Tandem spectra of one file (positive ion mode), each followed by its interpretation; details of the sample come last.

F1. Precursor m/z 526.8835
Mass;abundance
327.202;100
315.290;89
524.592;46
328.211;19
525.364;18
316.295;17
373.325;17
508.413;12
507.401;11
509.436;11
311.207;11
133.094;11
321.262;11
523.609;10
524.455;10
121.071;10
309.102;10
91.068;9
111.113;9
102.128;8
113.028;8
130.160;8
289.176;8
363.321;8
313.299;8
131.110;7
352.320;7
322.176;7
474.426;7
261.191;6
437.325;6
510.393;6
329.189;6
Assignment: Low-mass fragments fit 130.160 C8H20N+, 102.128 C6H16N+. Eluted at 1935 s.

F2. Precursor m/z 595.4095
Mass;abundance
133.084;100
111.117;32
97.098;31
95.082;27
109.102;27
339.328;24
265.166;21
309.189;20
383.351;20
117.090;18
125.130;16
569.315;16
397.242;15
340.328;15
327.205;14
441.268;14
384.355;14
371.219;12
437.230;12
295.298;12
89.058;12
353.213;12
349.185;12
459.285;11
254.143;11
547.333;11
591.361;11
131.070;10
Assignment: Low-mass fragments fit 111.117 C8H15+, 109.102 C8H13+. Eluted at 1938 s.

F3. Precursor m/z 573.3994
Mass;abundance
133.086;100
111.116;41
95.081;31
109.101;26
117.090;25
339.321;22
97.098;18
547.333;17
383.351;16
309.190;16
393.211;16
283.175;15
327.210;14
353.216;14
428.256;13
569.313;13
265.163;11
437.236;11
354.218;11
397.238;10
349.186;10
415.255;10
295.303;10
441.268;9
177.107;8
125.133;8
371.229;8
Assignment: Low-mass fragments fit 125.133 C9H17+, 111.116 C8H15+, 109.101 C8H13+. Eluted at 1942 s.

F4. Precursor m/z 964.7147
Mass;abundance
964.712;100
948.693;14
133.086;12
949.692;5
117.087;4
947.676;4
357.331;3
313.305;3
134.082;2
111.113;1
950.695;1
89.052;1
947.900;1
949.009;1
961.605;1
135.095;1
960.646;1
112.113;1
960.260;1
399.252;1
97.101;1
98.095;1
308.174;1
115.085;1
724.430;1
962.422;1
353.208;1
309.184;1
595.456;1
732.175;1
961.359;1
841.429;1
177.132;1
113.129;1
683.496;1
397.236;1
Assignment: Losses from the precursor: NH3 to 947.676. Low-mass fragments fit 115.085 C5H11N2O+, 112.113 C7H14N+, 98.095 C6H12N+, 97.101 C7H13+. Eluted at 1943 s.

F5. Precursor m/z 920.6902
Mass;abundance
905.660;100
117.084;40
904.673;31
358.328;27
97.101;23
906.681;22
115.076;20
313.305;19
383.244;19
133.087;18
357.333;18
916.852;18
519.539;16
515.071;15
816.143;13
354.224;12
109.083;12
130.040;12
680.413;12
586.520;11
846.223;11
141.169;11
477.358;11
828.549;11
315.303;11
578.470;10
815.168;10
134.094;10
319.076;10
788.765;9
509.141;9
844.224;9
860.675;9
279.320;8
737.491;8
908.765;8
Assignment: Low-mass fragments fit 115.076 C6H11O2+, 97.101 C7H13+. Eluted at 1945 s.

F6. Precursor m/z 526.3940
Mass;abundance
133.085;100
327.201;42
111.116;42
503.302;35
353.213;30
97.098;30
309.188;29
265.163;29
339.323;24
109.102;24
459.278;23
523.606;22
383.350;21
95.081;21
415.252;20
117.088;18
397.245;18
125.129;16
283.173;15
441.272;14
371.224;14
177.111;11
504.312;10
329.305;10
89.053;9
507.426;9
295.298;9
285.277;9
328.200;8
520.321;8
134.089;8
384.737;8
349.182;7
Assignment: Low-mass fragments fit 111.116 C8H15+, 109.102 C8H13+. Eluted at 1948 s.

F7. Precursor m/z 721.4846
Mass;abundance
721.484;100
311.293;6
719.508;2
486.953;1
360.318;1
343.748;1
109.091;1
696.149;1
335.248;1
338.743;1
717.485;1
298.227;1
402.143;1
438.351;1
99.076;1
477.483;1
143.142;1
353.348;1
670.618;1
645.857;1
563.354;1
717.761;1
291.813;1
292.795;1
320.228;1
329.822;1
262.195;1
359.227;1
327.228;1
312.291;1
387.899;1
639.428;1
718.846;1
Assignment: Tentative composition C36H74KO11+. This ion alone may not settle the call. Eluted at 1969 s.

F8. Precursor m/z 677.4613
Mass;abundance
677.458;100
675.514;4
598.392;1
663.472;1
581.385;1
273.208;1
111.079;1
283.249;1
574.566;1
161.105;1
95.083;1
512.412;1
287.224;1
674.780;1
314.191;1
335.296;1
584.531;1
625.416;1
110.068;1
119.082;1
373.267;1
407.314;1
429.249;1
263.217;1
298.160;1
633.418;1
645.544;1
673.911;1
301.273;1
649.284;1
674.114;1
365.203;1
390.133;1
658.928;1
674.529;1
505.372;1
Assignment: Tentative composition C34H70KO10+. This ion alone may not settle the call. Eluted at 1975 s.

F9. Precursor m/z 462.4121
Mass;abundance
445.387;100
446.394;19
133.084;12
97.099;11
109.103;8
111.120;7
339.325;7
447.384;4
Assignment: Candidate ion formulas, none certain: C30H56NS+, score 0.36; C26H56NO5+, score 0.33. Losses from the precursor: NH3 to 445.387. Eluted at 2000 s.

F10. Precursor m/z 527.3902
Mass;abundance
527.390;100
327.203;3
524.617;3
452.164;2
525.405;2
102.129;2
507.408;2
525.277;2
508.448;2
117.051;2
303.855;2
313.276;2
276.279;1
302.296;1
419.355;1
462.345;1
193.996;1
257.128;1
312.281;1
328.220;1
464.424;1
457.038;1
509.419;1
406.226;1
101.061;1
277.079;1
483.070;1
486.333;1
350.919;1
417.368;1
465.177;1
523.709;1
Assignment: The ion is C28H56NaO7+. This ion alone may not settle the call. Eluted at 2009 s.

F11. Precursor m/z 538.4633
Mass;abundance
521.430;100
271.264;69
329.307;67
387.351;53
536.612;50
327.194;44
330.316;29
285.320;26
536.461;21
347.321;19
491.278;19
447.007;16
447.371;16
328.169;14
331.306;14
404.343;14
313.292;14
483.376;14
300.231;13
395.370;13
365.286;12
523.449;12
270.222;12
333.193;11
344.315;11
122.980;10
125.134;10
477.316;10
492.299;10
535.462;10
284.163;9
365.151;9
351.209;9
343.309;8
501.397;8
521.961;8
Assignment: Candidate ion formulas, none certain: C36H60NO2+, score 0.46. Losses from the precursor: NH3 to 521.430. Low-mass fragments fit 125.134 C9H17+. Eluted at 2011 s.

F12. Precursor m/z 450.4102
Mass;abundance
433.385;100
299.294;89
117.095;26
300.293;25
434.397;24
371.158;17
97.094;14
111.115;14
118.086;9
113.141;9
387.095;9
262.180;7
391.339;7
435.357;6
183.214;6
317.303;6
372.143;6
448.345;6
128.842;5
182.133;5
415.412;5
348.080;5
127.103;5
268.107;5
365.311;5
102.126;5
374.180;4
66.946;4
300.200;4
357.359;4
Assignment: Low-mass fragments fit 118.086 C5H12NO2+, 111.115 C8H15+. Eluted at 2067 s.

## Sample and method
Species: Bacteria (unidentified marine isolate)
Mass spectrometer: micrOTOF-Q II
Preparation in this study: Cultures in A1 liquid medium extracted with ethyl acetate; reverse phase C18 LC-MS on micrOTOF-Q II, electrospray positive mode.
Sample: medium: A1 liquid medium; extract: ethyl acetate; method: C18 reverse phase, ESI positive, micrOTOF-Q II; material: bacterial culture extract; insecticidal activity class: B
Study: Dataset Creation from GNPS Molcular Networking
Keywords: Marine, Bacteria
MassIVE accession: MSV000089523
